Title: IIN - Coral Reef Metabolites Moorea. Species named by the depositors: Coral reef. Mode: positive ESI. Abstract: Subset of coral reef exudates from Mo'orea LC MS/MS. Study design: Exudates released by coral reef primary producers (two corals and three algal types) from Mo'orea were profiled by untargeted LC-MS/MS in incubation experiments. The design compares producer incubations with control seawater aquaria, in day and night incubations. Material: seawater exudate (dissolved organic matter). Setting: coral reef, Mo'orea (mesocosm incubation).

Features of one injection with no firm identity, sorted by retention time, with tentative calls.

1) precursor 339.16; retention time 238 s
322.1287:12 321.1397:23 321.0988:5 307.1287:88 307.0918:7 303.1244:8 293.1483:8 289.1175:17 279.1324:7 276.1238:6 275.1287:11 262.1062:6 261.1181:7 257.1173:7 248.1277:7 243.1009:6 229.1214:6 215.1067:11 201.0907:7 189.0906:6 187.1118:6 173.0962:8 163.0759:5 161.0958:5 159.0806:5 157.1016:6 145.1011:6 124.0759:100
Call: Likely calcium adduct ion: CaC15H27N2O4+.

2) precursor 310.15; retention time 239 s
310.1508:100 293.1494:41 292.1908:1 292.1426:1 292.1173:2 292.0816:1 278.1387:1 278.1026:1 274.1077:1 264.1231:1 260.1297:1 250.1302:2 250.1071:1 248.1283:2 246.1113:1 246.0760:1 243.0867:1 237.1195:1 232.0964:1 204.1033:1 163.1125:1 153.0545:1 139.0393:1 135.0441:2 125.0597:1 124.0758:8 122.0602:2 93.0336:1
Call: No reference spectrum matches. No formula scored well.

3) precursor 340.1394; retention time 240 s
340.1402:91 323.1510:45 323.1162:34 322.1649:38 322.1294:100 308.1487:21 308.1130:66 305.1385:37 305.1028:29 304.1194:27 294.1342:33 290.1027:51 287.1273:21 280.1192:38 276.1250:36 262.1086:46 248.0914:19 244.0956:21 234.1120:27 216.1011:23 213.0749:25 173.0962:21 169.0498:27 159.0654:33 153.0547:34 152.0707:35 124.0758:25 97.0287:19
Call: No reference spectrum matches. No formula scored well. By mass alone: 169.0498 C8H9O4+, 159.0654 C7H11O4+, 153.0547 C8H9O3+, 152.0707 C8H10NO2+, 124.0758 C7H10NO+, 97.0287 C5H5O2+.

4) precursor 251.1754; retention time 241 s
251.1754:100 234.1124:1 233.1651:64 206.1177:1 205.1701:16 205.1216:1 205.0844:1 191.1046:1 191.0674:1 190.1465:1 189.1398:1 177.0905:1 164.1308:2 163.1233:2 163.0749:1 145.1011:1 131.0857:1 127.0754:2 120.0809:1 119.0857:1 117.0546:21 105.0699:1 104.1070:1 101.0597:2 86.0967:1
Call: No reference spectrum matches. No formula scored well.

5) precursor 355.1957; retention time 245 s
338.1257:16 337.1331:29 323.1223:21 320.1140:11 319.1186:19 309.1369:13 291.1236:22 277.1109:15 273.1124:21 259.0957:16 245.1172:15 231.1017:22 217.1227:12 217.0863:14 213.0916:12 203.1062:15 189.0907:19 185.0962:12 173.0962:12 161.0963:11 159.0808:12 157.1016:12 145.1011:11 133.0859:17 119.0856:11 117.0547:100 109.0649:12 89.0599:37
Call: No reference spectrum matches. No formula scored well. By mass alone: 157.1016 C12H13+, 145.1011 C11H13+, 133.0859 C6H13O3+, 119.0856 C9H11+, 117.0547 C5H9O3+, 109.0649 C7H9O+, 89.0599 C4H9O2+. Possible markers: 133.0859 (polyethylene glycol unit), 89.0599 (polyethylene glycol unit).

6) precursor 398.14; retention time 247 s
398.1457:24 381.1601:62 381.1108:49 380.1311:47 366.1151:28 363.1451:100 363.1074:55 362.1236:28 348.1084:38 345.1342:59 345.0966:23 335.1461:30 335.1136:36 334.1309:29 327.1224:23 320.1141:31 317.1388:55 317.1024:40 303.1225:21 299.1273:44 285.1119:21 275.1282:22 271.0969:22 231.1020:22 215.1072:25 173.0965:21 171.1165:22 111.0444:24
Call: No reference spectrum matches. No formula scored well. By mass alone: 171.1165 C13H15+, 111.0444 C6H7O2+.

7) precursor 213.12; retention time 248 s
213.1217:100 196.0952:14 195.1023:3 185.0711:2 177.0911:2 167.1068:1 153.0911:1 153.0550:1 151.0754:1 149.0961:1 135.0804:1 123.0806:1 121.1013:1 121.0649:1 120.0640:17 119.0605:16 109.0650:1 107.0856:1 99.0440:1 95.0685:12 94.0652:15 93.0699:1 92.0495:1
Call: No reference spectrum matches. No formula scored well.

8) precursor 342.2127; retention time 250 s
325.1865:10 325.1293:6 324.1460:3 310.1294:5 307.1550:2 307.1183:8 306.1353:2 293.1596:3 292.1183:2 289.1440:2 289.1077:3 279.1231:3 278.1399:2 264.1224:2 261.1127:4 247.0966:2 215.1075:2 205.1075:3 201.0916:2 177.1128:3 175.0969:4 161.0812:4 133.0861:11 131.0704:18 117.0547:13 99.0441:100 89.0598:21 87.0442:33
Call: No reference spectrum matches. No formula scored well. By mass alone: 133.0861 C6H13O3+, 131.0704 C6H11O3+, 117.0547 C5H9O3+, 99.0441 C5H7O2+, 89.0598 C4H9O2+, 87.0442 C4H7O2+. Possible markers: 89.0598 (polyethylene glycol unit).

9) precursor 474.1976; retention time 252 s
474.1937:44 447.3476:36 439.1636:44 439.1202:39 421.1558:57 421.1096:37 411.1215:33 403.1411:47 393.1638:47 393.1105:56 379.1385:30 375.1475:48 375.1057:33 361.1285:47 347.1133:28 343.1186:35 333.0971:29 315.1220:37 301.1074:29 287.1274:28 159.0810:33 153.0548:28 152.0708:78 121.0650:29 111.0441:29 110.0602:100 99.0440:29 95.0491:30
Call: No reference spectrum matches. No formula scored well. By mass alone: 153.0548 C8H9O3+, 152.0708 C8H10NO2+, 121.0650 C8H9O+, 111.0441 C6H7O2+, 110.0602 C6H8NO+, 99.0440 C5H7O2+, 95.0491 C6H7O+.

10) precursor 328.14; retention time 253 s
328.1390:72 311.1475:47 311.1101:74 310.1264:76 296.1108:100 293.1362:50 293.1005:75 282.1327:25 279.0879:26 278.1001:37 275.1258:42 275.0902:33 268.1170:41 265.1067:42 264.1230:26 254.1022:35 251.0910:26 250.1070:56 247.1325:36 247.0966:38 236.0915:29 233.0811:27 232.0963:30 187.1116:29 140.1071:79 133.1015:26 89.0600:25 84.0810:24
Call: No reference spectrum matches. No formula scored well. By mass alone: 140.1071 C8H14NO+, 133.1015 C10H13+, 89.0600 C4H9O2+, 84.0810 C5H10N+. Possible markers: 89.0600 (polyethylene glycol unit), 84.0810 (lysine or pipecolate immonium).

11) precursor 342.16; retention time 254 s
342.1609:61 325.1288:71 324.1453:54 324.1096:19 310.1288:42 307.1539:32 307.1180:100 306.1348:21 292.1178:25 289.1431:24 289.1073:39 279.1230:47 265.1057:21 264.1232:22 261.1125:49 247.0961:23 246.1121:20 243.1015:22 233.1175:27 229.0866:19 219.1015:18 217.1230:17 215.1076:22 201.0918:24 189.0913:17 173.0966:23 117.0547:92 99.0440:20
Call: Likely calcium adduct ion: CaC15H28NO5+.

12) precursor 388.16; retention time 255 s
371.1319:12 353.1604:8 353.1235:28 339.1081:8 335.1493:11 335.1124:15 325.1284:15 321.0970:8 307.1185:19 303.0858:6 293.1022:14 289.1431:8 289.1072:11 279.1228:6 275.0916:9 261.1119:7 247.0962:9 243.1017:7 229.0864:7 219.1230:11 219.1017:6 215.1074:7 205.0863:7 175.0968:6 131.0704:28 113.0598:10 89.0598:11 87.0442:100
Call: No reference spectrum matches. No formula scored well. By mass alone: 131.0704 C6H11O3+, 113.0598 C6H9O2+, 89.0598 C4H9O2+, 87.0442 C4H7O2+.

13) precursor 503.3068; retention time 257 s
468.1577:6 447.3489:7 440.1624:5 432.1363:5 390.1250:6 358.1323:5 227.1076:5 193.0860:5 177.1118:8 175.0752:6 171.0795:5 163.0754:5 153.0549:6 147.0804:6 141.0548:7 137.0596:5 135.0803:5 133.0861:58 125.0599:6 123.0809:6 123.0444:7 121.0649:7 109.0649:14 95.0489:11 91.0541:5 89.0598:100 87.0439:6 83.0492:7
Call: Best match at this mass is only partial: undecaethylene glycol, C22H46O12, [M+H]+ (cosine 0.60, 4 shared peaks). No formula scored well. By mass alone: 153.0549 C8H9O3+, 141.0548 C7H9O3+, 135.0803 C9H11O+, 133.0861 C6H13O3+, 125.0599 C7H9O2+, 123.0809 C8H11O+, 123.0444 C7H7O2+, 121.0649 C8H9O+, 109.0649 C7H9O+, 95.0489 C6H7O+, 91.0541 C7H7+, 89.0598 C4H9O2+, 87.0439 C4H7O2+, 83.0492 C5H7O+. Possible markers: 133.0861 (polyethylene glycol unit), 89.0598 (polyethylene glycol unit).

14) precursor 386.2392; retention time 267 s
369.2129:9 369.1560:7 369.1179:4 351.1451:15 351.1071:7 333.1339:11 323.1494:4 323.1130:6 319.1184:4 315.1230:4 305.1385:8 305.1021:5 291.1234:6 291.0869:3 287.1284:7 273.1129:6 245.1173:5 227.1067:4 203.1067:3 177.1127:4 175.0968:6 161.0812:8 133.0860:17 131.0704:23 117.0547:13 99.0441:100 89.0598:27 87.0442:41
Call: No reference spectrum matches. No formula scored well. By mass alone: 161.0812 C7H13O4+, 133.0860 C6H13O3+, 131.0704 C6H11O3+, 117.0547 C5H9O3+, 99.0441 C5H7O2+, 89.0598 C4H9O2+, 87.0442 C4H7O2+. Possible markers: 133.0860 (polyethylene glycol unit), 89.0598 (polyethylene glycol unit).

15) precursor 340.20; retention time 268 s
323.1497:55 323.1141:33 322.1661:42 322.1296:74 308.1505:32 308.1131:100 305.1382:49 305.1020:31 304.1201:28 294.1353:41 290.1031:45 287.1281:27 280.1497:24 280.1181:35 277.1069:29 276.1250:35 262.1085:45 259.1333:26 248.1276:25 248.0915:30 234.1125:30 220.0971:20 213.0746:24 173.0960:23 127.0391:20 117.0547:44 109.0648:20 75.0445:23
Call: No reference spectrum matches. No formula scored well. By mass alone: 127.0391 C6H7O3+, 117.0547 C5H9O3+, 109.0648 C7H9O+, 75.0445 C3H7O2+.

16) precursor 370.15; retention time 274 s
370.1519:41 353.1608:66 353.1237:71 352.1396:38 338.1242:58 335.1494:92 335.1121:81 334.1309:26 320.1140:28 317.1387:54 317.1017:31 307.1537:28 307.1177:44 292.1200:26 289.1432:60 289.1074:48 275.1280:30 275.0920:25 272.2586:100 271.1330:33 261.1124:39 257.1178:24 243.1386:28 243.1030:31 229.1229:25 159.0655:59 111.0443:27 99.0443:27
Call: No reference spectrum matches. No formula scored well. By mass alone: 159.0655 C7H11O4+, 111.0443 C6H7O2+, 99.0443 C5H7O2+.

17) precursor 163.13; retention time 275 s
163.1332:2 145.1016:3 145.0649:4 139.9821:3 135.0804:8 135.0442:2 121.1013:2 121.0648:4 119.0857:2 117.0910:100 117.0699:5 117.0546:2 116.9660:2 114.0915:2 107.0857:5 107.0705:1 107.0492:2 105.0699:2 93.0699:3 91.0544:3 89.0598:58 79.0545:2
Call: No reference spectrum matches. No formula scored well. By mass alone: 117.0910 C6H13O2+, 89.0598 C4H9O2+. Possible markers: 89.0598 (polyethylene glycol unit).

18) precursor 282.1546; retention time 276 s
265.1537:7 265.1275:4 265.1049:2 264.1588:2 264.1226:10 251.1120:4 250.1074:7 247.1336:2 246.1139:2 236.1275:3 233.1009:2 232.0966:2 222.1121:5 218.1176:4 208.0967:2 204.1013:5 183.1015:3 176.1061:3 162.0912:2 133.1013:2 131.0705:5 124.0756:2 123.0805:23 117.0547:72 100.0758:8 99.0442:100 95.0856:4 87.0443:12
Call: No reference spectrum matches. No formula scored well. By mass alone: 131.0705 C6H11O3+, 117.0547 C5H9O3+, 100.0758 C5H10NO+, 87.0443 C4H7O2+.

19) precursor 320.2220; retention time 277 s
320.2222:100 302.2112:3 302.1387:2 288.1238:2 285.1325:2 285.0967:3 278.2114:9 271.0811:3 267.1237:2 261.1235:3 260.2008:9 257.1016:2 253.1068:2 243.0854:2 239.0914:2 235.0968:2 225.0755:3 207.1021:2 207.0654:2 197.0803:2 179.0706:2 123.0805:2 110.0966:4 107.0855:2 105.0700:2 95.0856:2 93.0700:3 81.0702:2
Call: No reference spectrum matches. No formula scored well. By mass alone: 123.0805 C8H11O+, 110.0966 C7H12N+, 107.0855 C8H11+, 105.0700 C8H9+, 95.0856 C7H11+, 93.0700 C7H9+, 81.0702 C6H9+.
